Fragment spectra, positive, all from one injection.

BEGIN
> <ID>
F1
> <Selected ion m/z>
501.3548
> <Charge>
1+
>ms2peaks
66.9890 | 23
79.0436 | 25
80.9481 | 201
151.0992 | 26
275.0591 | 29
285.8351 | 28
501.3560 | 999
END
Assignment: Tentative composition C29H50NaO5+. This ion alone may not settle the call. tR 425 s.

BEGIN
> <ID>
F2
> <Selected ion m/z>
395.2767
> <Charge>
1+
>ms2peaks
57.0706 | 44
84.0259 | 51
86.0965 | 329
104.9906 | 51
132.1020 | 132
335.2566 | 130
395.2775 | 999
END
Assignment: Neutral losses: C2H4O2 to 335.2566. By mass alone: 132.1020 C6H14NO2+, 86.0965 C5H12N+, 57.0706 C4H9+. Commonly read as 86.0965 (leucine or isoleucine immonium), though other structures fit. No formula scored well. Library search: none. tR 425 s.

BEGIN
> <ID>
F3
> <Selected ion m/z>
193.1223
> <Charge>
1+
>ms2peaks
58.0656 | 41
67.0546 | 36 "C5H7+"
81.0700 | 55 "C6H9+"
93.0698 | 32 "C7H9+"
95.0855 | 92 "C7H11+ loss of C5H6O2"
105.0699 | 35 "C8H9+ loss of C4H8O2"
111.9684 | 95
119.0857 | 51 "C9H11+ loss of C3H6O2"
123.0439 | 91 "C7H7O2+ loss of C5H10"
129.9790 | 37
133.1012 | 59 "C10H13+ loss of C2H4O2"
135.0441 | 145 "C8H7O2+ loss of C4H10"
175.1484 | 94
193.1223 | 999 "C12H17O2+ (precursor)"
END
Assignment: Likely formula C12H16O2 ([M+H]+, ion C12H17O2+). (p = 0.86). tR 428 s.

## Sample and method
Species: Mus musculus
Acquired on: Q Exactive
Preparation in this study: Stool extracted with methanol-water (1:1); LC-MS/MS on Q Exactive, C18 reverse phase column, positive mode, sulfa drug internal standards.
Sample metadata: strain: C57BL/6N; sleep: sleep deprivation; latitude and longitude as deposited: 42.06 N, 87.67 W; material: stool; time: necropsy; extract: methanol-water (1:1); treatment: MV; method: C18 reverse phase, positive mode, Q Exactive
Study: ONR Primary - Stool
